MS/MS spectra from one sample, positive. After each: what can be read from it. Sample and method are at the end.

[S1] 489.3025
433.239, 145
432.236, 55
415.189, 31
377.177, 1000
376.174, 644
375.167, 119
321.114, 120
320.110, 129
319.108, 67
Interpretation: Best ion formula, uncertain: C29H44O4P+. What was isolated is the M+2 isotope of that ion. RT = 929 s

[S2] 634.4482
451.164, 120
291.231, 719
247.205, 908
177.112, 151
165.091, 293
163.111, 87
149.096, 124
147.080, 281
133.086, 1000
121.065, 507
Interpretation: Tentatively Nonoxynol-9, CCCCCCCCCc1ccc(OCCOCCOCCOCCOCCOCCOCCOCCOCCO)cc1 (C33H60O10, [M+NH4]+). Likely class: Phenol ethers. (p = 0.51). RT = 935 s.
Peaks:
291.231 C19H31O2+
247.205 C17H27O+
177.112 C8H17O4+
165.091 C10H13O2+
163.111 C11H15O+
149.096 C10H13O+
147.080 C10H11O+
133.086 C6H13O3+
121.065 C8H9O+
Chance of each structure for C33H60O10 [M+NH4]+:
Nonoxynol-9, CCCCCCCCCc1ccc(OCCOCCOCCOCCOCCOCCOCCOCCOCCO)cc1: 0.51
CCC(C)CCC(CC)c1ccc(OCCOCCOCCOCCOCCOCCOCCOCCOCCO)cc1: 0.07
CCC(C)CC(C)(CC)c1ccc(OCCOCCOCCOCCOCCOCCOCCOCCOCCO)cc1: 0.06
CCCCCCC(C)(C)c1ccc(OCCOCCOCCOCCOCCOCCOCCOCCOCCO)cc1: 0.05
something else: 0.31

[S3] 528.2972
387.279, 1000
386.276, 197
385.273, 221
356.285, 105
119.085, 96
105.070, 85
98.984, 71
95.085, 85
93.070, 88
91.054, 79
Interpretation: Best ion formula, uncertain: C27H45NO7P+. What was isolated is the M+2 isotope of that ion. (p = 0.65). RT = 945 s

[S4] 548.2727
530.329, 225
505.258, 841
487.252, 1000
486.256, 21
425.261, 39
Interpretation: Composition C27H44NNaO7P+; not identified further. This scan alone may not settle the call. RT = 941 s

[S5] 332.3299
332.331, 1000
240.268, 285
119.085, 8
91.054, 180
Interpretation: [M]+ of C23H42N; a weak lead is Benzyl-dimethyl-tetradecylammonium, CCCCCCCCCCCCCC[N+](C)(C)Cc1ccccc1 or something close to it. Likely class: Benzene and substituted derivatives. (p = 0.65). RT = 941 s.
Peaks:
332.331 C23H42N+ (precursor)
240.268 C16H34N+ (C7H8 lost)
91.054 C7H7+
Chance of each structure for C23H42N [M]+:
Benzyl-dimethyl-tetradecylammonium, CCCCCCCCCCCCCC[N+](C)(C)Cc1ccccc1: 0.65
something else: 0.35

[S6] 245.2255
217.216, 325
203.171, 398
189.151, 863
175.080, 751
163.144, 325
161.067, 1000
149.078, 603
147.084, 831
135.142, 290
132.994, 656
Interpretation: Composition C18H29+; not identified further. This scan alone may not settle the call. Some main peaks are unassigned, so the spectrum may be mixed. RT = 947 s

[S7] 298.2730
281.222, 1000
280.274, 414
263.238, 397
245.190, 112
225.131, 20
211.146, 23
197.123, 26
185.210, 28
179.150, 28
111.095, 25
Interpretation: Composition C18H36NO2+; not identified further. This scan alone may not settle the call. Some main peaks are unassigned, so the spectrum may be mixed. RT = 939 s

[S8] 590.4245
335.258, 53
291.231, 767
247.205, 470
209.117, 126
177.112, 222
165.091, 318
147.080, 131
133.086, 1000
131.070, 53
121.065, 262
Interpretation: [M+NH4]+ of C31H56O9; a weak lead is CCCCCCCCCc1ccc(OCCOCCOCCOCCOCCOCCOCCOCCO)cc1 or something close to it. (p = 0.52). RT = 939 s.
Peaks:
291.231 C19H31O2+
247.205 C17H27O+
209.117 C12H17O3+
165.091 C10H13O2+
147.080 C10H11O+
131.070 C6H11O3+
121.065 C8H9O+
Chance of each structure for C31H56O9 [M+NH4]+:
CCCCCCCCCc1ccc(OCCOCCOCCOCCOCCOCCOCCOCCO)cc1: 0.32
CCCCCCC(C)(C)c1ccc(OCCOCCOCCOCCOCCOCCOCCOCCO)cc1: 0.06
CCC(C)CCC(CC)c1ccc(OCCOCCOCCOCCOCCOCCOCCOCCO)cc1: 0.04
CCCCC(CCCC)c1ccc(OCCOCCOCCOCCOCCOCCOCCOCCO)cc1: 0.04
CCCCCC(C)(CC)c1ccc(OCCOCCOCCOCCOCCOCCOCCOCCO)cc1: 0.03
something else: 0.51

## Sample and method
Source: Mus musculus
Acquired on: LTQ Orbitrap Velos
Preparation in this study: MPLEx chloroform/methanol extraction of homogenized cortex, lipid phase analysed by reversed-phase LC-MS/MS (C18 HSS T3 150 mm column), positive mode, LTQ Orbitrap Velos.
Sample metadata: time: 4 days; strain: C57BL/6J; method: LC-MS/MS lipidomics, positive mode, C18 150 mm; material: brain cortex; treatment: mock (PBS); extract: MPLEx chloroform/methanol, lipid phase
Project: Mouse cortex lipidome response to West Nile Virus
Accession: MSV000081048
